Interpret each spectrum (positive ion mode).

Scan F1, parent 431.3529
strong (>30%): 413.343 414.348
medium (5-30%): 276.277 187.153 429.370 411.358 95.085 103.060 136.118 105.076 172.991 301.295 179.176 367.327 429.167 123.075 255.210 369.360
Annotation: Tentative composition C28H47O3+. Some main peaks are unassigned, so the spectrum may be mixed. Eluted at 7.8 min.

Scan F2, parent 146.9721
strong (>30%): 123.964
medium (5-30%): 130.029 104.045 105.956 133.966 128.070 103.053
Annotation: Likely inorganic or metal-containing ion. Estimated probability 0.80. Eluted at 8.8 min.

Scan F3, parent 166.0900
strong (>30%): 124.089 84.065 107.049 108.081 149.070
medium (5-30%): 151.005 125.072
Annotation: No annotation. Eluted at 9.2 min.

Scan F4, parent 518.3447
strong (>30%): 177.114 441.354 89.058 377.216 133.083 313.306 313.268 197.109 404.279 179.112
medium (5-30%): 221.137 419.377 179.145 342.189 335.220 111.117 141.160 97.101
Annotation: By mass alone: 111.117 C8H15+, 97.101 C7H13+. Eluted at 7.6 min.

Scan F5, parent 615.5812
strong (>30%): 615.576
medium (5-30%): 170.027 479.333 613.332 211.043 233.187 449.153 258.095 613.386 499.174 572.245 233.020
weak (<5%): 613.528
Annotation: Ion formula C38H76N2NaO2+; adduct and structure open. This ion alone may not settle the call. Eluted at 9.9 min.

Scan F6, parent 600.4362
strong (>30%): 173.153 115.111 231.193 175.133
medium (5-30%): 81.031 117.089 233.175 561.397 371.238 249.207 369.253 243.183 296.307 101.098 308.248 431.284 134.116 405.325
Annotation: Formula candidates: C35H58N3O5+, score 0.14. Eluted at 8.4 min.

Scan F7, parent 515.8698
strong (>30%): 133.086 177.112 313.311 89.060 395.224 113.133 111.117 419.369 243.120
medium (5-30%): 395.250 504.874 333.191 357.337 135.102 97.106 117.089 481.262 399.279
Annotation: By mass alone: 135.102 C6H15O3+, 113.133 C8H17+, 111.117 C8H15+, 89.060 C4H9O2+. Commonly read as 89.060 (polyethylene glycol unit), though other structures fit. Eluted at 7.6 min.

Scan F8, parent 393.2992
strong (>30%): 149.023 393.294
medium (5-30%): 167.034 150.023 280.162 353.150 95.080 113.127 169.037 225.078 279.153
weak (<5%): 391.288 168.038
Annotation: Tentative composition C22H42NaO4+. This scan alone may not settle the call. Eluted at 8.2 min.

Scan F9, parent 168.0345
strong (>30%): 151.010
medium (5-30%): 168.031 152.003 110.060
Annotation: Tentatively 6-Thioguanine, Nc1nc(=S)c2[nH]cnc2[nH]1 (C5H5N5S, [M+H]+). Eluted at 9.2 min.

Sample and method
Species: Homo sapiens
Instrument: maXis
Preparation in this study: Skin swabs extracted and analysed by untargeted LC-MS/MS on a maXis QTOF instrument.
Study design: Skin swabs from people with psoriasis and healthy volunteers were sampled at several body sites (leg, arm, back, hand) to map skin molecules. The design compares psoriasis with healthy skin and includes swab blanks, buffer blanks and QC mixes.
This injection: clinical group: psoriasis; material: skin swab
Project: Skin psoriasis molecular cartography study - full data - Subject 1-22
